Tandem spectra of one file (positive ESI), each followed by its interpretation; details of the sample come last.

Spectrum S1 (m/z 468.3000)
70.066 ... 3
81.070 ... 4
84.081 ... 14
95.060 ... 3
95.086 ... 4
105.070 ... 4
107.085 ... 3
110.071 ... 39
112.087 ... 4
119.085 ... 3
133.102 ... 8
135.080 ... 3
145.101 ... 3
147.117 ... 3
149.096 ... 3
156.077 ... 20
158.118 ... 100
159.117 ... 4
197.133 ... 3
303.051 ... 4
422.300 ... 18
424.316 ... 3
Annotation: Small ions: 158.118 C8H16NO2+, 156.077 C6H10N3O2+, 133.102 C10H13+, 110.071 C5H8N3+, 84.081 C5H10N+. Formula: undetermined. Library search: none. Retention time: 4.1 min.

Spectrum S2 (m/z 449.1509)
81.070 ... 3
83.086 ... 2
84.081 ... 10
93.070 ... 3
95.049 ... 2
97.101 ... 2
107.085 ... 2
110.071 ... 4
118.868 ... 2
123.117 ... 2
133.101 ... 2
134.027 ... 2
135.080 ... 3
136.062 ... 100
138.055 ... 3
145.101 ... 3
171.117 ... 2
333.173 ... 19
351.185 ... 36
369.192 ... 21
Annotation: Small ions: 136.062 C5H6N5+, 84.081 C5H10N+. Formula: undetermined. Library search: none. Retention time: 4.1 min.

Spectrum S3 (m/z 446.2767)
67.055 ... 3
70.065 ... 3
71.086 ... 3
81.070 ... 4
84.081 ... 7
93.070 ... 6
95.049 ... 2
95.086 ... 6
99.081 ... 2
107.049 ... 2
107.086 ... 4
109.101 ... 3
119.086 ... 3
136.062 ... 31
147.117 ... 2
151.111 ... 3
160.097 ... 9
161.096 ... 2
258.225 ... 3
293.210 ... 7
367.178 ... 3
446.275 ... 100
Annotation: Small ions: 160.097 C7H14NO3+, 147.117 C11H15+, 136.062 C5H6N5+, 119.086 C9H11+, 109.101 C8H13+, 107.086 C8H11+, 107.049 C7H7O+, 99.081 C6H11O+, 95.086 C7H11+, 95.049 C6H7O+, 93.070 C7H9+, 84.081 C5H10N+, 81.070 C6H9+, 71.086 C5H11+, 70.065 C4H8N+, 67.055 C5H7+. Formula: undetermined. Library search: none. Retention time: 4.1 min.

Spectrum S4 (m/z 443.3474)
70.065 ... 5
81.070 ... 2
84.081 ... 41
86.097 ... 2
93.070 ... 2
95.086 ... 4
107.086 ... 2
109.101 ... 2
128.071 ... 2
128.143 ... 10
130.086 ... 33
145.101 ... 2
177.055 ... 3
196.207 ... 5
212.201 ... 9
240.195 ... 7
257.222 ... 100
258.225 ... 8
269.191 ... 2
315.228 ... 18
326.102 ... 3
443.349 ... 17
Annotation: C24H47N2O5+; most likely C24H46N2O5 as [M+H]+. No structure assigned. This scan alone may not settle the call. Retention time: 4.1 min.
Peak formulas, by exact mass: 70.065 C4H8N+; 84.081 C5H10N+; 95.086 C7H11+; 128.143 C8H18N+; 130.086 C6H12NO2+; 196.207 C13H26N+; 212.201 C13H26NO+; 240.195 C14H26NO2+; 257.222 C14H29N2O2+; 315.228 C16H31N2O4+; 443.349 precursor

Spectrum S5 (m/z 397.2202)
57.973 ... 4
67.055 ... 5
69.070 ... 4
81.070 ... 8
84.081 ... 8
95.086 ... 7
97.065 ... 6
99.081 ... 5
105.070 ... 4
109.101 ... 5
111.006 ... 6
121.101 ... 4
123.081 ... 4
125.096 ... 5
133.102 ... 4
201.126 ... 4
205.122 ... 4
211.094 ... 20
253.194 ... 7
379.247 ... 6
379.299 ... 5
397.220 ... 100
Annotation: Small ions: 123.081 C8H11O+, 121.101 C9H13+, 109.101 C8H13+, 105.070 C8H9+, 99.081 C6H11O+, 97.065 C6H9O+, 95.086 C7H11+, 84.081 C5H10N+, 81.070 C6H9+, 69.070 C5H9+, 67.055 C5H7+. Formula: undetermined. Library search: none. Retention time: 4.1 min.

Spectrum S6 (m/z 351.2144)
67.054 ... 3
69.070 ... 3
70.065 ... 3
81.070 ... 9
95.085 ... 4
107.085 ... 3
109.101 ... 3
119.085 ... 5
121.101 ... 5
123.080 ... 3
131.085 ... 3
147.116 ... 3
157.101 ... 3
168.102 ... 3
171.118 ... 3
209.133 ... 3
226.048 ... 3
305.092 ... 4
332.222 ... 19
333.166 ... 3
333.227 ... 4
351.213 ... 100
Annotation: Small ions: 157.101 C12H13+, 147.116 C11H15+, 131.085 C10H11+, 123.080 C8H11O+, 121.101 C9H13+, 119.085 C9H11+, 109.101 C8H13+, 107.085 C8H11+, 95.085 C7H11+, 81.070 C6H9+, 70.065 C4H8N+, 69.070 C5H9+, 67.054 C5H7+. Formula: undetermined. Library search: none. Retention time: 4.1 min.

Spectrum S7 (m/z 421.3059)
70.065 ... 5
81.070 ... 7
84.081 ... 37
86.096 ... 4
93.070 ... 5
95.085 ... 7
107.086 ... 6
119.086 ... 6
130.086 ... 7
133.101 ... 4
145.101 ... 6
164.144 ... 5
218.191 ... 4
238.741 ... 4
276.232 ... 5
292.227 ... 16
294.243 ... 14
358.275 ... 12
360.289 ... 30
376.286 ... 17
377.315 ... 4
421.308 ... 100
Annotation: Ion formula probably C24H41N2O4+. Retention time: 4.2 min.
Peak formulas, by exact mass: 70.065 C4H8N+; 81.070 C6H9+; 84.081 C5H10N+; 86.096 C5H12N+; 93.070 C7H9+; 95.085 C7H11+; 107.086 C8H11+; 119.086 C9H11+; 130.086 C6H12NO2+; 133.101 C10H13+; 145.101 C11H13+; 164.144 C11H18N+; 218.191 C15H24N+; 276.232 C18H30NO+; 292.227 C18H30NO2+; 294.243 C18H32NO2+; 358.275 C23H36NO2+ loss of CH5NO2; 360.289 C23H38NO2+ loss of CH3NO2; 376.286 C23H38NO3+ loss of CH3NO; 377.315 C23H41N2O2+ loss of CO2; 421.308 precursor

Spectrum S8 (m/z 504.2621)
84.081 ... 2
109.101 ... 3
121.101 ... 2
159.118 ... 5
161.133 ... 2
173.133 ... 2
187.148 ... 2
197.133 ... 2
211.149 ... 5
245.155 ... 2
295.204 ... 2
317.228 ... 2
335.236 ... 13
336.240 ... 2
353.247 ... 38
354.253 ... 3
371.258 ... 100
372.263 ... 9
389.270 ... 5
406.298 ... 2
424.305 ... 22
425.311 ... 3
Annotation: Ion formula probably C24H42NO8S+. Retention time: 4.2 min.

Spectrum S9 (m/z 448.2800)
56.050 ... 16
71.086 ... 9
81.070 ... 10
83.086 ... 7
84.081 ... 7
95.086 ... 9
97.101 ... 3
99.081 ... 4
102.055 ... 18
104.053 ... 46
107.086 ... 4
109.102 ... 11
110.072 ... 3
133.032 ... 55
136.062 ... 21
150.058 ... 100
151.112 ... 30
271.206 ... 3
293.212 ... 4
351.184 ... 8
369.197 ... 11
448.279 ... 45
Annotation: Small ions: 151.112 C10H15O+, 136.062 C5H6N5+, 109.102 C8H13+, 102.055 C4H8NO2+, 95.086 C7H11+, 84.081 C5H10N+, 83.086 C6H11+, 81.070 C6H9+, 71.086 C5H11+, 56.050 C3H6N+. Formula: undetermined. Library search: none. Retention time: 4.2 min.

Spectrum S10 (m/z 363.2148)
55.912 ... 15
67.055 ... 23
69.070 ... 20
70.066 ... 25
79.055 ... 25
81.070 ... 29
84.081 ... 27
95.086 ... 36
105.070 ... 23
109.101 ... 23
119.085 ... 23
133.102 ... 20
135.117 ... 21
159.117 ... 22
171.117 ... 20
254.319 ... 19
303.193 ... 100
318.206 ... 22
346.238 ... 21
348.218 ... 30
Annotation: Small ions: 171.117 C13H15+, 159.117 C12H15+, 135.117 C10H15+, 133.102 C10H13+, 119.085 C9H11+, 109.101 C8H13+, 105.070 C8H9+, 95.086 C7H11+, 84.081 C5H10N+, 81.070 C6H9+, 79.055 C6H7+, 70.066 C4H8N+, 69.070 C5H9+, 67.055 C5H7+. Formula: undetermined. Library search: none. Retention time: 4.2 min.

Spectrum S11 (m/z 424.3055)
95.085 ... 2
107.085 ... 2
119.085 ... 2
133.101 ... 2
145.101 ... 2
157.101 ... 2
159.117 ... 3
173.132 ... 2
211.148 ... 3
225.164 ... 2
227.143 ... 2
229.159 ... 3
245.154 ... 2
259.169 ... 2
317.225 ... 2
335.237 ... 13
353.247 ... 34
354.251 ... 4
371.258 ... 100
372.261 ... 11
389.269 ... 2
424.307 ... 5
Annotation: [M+NH4]+ of C24H38O5; probably 3-Dehydrocholic acid, CC(CCC(=O)O)C1CCC2C3C(O)CC4CC(=O)CCC4(C)C3CC(O)C12C or a near isomer. Class: Steroids and steroid derivatives. Retention time: 4.2 min.
Peak formulas, by exact mass: 335.237 C24H31O+ loss of H11NO4; 353.247 C24H33O2+ loss of H9NO3; 371.258 C24H35O3+ loss of 2 H2O + NH3; 424.307 precursor
Chance of each structure for C24H38O5 [M+NH4]+: 3-Dehydrocholic acid, CC(CCC(=O)O)C1CCC2C3C(O)CC4CC(=O)CCC4(C)C3CC(O)C12C, p=0.39; not listed, p=0.61

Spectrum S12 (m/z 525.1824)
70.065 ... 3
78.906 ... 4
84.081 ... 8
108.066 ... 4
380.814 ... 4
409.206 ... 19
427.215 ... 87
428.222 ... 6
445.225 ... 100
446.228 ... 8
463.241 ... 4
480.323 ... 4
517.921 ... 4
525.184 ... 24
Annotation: Mass differences fit SO3 to 445.225. Small ions: 84.081 C5H10N+. Formula: undetermined. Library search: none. Retention time: 4.2 min.

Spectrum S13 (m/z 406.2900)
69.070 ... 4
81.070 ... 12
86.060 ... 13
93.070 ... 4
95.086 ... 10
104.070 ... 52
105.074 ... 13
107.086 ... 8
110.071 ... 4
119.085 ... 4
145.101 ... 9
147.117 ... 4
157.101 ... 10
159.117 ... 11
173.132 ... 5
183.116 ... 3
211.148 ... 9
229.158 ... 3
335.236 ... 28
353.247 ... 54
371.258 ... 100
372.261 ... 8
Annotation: Small ions: 159.117 C12H15+, 157.101 C12H13+, 145.101 C11H13+, 107.086 C8H11+, 104.070 C4H10NO2+, 95.086 C7H11+, 86.060 C4H8NO+, 81.070 C6H9+. Formula: undetermined. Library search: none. Retention time: 4.2 min.

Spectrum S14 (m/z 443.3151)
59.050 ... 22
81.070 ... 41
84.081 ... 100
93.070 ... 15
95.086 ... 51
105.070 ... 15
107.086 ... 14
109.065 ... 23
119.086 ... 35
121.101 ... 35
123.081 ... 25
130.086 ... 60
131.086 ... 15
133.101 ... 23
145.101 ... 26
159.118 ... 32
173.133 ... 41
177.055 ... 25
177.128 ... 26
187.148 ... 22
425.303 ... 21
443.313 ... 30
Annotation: Small ions: 173.133 C13H17+, 145.101 C11H13+, 133.101 C10H13+, 131.086 C10H11+, 130.086 C6H12NO2+, 123.081 C8H11O+, 121.101 C9H13+, 119.086 C9H11+, 109.065 C7H9O+, 107.086 C8H11+, 105.070 C8H9+, 95.086 C7H11+, 93.070 C7H9+, 84.081 C5H10N+, 81.070 C6H9+, 59.050 C3H7O+. Formula: undetermined. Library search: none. Retention time: 4.2 min.

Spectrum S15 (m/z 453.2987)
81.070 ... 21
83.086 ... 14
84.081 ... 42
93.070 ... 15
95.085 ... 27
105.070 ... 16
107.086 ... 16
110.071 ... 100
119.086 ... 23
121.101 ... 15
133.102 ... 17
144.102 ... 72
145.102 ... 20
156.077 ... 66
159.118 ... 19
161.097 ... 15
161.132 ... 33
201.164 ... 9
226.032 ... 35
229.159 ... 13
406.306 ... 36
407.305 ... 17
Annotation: Small ions: 161.132 C12H17+, 145.102 C11H13+, 144.102 C7H14NO2+, 133.102 C10H13+, 121.101 C9H13+, 119.086 C9H11+, 110.071 C5H8N3+, 107.086 C8H11+, 105.070 C8H9+, 95.085 C7H11+, 93.070 C7H9+, 84.081 C5H10N+, 83.086 C6H11+, 81.070 C6H9+. Formula: undetermined. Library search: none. Retention time: 4.2 min.

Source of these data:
Source: Mus musculus
Mass spectrometer: Q Exactive
Preparation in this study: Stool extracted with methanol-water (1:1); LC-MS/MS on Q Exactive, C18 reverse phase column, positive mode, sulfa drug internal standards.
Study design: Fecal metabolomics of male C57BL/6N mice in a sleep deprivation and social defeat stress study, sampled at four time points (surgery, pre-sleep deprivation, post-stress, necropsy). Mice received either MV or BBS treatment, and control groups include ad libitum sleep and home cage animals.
Latitude and longitude as deposited: 42.06 N, 87.67 W
Extract: methanol-water (1:1)
Sleep: ad libitum
Method: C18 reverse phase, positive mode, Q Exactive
Strain: C57BL/6N
Treatment: MV
Time: post stress
Material: stool
Title: ONR Primary - Stool
Tags: sleep, GNPS, ONR, Stool, Metabolomics
